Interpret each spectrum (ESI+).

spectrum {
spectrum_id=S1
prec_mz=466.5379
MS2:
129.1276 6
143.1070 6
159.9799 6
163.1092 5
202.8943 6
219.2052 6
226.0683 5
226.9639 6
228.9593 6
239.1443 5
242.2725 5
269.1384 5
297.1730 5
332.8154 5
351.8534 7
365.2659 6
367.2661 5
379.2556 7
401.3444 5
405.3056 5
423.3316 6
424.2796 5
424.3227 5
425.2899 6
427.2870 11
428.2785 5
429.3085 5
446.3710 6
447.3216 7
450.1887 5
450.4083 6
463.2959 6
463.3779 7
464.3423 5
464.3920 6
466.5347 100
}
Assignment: Tentative composition C32H68N+. A better scan would help confirm this. RT 10.6 min.

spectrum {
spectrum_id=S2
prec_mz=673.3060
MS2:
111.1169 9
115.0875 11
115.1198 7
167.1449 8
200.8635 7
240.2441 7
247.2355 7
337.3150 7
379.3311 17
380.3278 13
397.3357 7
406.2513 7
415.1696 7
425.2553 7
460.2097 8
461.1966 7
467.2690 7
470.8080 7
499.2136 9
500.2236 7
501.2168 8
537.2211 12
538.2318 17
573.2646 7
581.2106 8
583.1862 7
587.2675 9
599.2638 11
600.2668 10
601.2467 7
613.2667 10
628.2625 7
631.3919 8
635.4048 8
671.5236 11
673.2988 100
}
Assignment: Likely formula C38H42N4O6 ([M+Na]+, ion C38H42N4NaO6+). A better scan would help confirm this. RT 10.2 min.
Peak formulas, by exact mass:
  111.1169 C8H15+
  115.0875 C5H11N2O+
  167.1449 C11H19O+
  240.2441 C14H30N3+
  600.2668 C37H39NNaO5+ (CH3N3O lost)
  613.2667 C37H38N2NaO5+ (CH4N2O lost)
  673.2988 precursor

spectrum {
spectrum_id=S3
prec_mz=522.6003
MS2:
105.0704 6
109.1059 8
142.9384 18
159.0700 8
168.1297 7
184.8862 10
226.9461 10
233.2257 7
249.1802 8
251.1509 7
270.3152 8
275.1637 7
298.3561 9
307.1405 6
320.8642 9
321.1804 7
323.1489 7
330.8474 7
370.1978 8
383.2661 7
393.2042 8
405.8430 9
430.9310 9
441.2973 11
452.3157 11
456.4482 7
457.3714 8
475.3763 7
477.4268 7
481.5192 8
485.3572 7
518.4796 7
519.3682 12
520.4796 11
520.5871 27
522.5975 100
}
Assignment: Tentative composition C36H76N+. A better scan would help confirm this. RT 10.7 min.

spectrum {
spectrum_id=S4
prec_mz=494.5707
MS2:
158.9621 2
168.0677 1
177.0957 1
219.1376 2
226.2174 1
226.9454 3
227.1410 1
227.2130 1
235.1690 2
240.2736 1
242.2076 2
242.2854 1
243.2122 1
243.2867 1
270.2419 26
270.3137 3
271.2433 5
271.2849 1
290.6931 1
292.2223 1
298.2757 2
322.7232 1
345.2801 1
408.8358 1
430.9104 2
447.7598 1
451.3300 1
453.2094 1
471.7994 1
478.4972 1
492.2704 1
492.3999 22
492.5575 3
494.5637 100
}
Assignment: Tentative composition C34H72N+. A better scan would help confirm this. RT 10.7 min.

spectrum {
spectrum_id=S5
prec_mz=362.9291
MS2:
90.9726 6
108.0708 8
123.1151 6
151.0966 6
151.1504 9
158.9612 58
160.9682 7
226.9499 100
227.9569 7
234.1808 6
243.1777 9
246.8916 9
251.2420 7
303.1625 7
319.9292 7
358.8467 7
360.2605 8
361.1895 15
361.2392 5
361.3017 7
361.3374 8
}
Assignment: Reads as inorganic or metal-containing ion. RT 10.7 min.

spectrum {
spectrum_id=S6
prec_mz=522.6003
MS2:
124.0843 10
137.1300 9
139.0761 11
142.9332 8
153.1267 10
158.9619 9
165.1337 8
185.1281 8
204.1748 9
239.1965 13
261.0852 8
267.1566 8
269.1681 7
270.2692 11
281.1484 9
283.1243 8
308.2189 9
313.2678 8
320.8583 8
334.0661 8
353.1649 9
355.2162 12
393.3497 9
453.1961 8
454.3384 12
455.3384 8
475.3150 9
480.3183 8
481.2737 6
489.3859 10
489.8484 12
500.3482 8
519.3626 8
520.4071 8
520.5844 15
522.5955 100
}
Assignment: Tentative composition C36H76N+. A better scan would help confirm this. RT 10.1 min.

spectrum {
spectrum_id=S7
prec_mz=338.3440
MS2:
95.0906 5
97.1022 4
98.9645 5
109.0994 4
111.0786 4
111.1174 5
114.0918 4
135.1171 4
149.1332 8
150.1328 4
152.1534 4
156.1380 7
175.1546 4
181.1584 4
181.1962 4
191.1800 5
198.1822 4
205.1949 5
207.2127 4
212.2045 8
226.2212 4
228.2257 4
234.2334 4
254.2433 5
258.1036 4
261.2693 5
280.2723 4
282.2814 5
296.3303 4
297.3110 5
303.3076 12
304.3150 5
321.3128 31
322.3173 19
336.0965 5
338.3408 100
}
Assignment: Likely the lipid FA 22:1 amide (C22H43NO, [M+H]+). RT 10.3 min.
Peak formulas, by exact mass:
  97.1022 C7H13+
  109.0994 C8H13+
  111.0786 C7H11O+
  111.1174 C8H15+
  114.0918 C6H12NO+
  135.1171 C10H15+
  149.1332 C11H17+
  156.1380 C9H18NO+
  181.1584 C12H21O+
  181.1962 C13H25+
  207.2127 C15H27+
  282.2814 C18H36NO+ (C4H8 lost)
  296.3303 C20H42N+ (C2H2O lost)
  303.3076 C22H39+ (H2O + NH3 lost)
  321.3128 C22H41O+ (NH3 lost)
  338.3408 precursor

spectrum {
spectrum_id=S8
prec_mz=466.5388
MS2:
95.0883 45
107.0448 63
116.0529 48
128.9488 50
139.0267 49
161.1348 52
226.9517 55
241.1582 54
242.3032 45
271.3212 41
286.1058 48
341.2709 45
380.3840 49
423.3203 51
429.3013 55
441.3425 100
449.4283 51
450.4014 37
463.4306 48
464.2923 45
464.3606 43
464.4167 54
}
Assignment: Tentative composition C32H68N+. A better scan would help confirm this. RT 10.2 min.

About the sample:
Organism or sample type: Cyanobacteria
Acquired on: maXis
Preparation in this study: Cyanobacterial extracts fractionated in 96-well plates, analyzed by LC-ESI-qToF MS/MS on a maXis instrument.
Method: LC-ESI-qToF MS/MS, maXis
Data set: Cyanobacteria
